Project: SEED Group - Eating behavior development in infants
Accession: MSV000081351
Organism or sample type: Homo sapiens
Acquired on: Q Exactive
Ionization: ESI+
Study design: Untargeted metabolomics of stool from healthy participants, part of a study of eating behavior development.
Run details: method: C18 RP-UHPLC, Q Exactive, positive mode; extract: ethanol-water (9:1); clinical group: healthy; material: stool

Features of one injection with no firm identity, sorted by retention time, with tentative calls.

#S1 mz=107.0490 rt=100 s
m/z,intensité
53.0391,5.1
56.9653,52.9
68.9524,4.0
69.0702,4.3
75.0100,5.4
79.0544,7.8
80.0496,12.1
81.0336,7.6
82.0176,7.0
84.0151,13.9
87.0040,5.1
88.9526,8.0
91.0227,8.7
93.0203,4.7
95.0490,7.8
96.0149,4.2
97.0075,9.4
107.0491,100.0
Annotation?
Tentative composition C7H7O+. Possibly formed in the source.

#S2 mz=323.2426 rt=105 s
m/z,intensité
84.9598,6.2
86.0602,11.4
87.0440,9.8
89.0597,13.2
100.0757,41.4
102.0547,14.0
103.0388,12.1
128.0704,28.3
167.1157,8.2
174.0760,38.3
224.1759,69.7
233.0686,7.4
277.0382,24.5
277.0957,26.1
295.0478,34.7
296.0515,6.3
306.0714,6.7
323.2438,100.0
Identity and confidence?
Fragments with one fitting formula: 128.0704 C6H10NO2+, 103.0388 C4H7O3+, 102.0547 C4H8NO2+, 100.0757 C5H10NO+, 89.0597 C4H9O2+, 87.0440 C4H7O2+, 86.0602 C4H8NO+. Often a marker: 89.0597 (polyethylene glycol unit); isomers are possible.

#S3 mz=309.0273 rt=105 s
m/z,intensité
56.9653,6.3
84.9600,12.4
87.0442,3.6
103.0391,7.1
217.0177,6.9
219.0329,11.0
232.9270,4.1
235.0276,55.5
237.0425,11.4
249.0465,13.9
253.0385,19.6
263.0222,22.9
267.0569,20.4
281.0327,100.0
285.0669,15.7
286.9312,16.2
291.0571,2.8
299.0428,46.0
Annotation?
Tentative composition C13H10ClN2O5+. Confidence 0.58.
Peak assignments: 281.0327: C12H10ClN2O4+ | 263.0222: C12H8ClN2O3+ | 237.0425: C11H10ClN2O2+ | 235.0276: C11H8ClN2O2+

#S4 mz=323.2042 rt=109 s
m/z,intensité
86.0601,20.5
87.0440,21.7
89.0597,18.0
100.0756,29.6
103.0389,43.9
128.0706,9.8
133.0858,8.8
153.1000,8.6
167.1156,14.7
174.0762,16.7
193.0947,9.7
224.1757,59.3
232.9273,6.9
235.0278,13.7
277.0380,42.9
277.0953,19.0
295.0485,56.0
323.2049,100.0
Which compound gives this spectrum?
Fragments with one fitting formula: 128.0706 C6H10NO2+, 103.0389 C4H7O3+, 100.0756 C5H10NO+, 89.0597 C4H9O2+, 87.0440 C4H7O2+, 86.0601 C4H8NO+. Often a marker: 89.0597 (polyethylene glycol unit); isomers are possible.

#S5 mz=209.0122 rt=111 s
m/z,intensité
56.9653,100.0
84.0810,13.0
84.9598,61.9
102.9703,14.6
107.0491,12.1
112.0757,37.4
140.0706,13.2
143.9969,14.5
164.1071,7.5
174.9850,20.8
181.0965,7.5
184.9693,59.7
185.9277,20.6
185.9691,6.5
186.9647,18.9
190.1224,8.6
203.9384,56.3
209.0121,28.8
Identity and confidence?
Reads as calcium adduct ion (CaC8H9O4+). Confidence 0.52.

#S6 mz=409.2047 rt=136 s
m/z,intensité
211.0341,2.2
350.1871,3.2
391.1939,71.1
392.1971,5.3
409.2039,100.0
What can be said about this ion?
Mass differences fit H2O to 391.1939. Candidate ion formulas, none certain: C17H30N4NaO6+, score 0.16.

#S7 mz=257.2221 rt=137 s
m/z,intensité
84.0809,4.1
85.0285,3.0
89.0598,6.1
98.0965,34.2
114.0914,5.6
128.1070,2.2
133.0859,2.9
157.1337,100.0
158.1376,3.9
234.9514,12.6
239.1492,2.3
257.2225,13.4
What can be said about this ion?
Tentative composition C14H29N2O2+. This spectrum alone may not be enough to confirm it. Confidence 0.65.
Peak assignments: 257.2225: C14H29N2O2+ (precursor) | 157.1337: C8H17N2O+ | 114.0914: C6H12NO+ | 98.0965: C6H12N+ | 84.0809: C5H10N+
Structure candidates for C14H28N2O2 [M+H]+, most likely first: 12% tetradecanediamide, NC(=O)CCCCCCCCCCCCC(N)=O | 88% something else

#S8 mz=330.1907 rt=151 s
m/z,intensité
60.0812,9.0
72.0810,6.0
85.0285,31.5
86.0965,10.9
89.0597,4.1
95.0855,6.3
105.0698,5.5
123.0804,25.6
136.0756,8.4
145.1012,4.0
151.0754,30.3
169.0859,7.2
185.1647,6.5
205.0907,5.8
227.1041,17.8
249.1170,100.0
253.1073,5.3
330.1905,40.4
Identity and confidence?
Tentative composition C16H28NO6+. This scan alone may not settle the call.
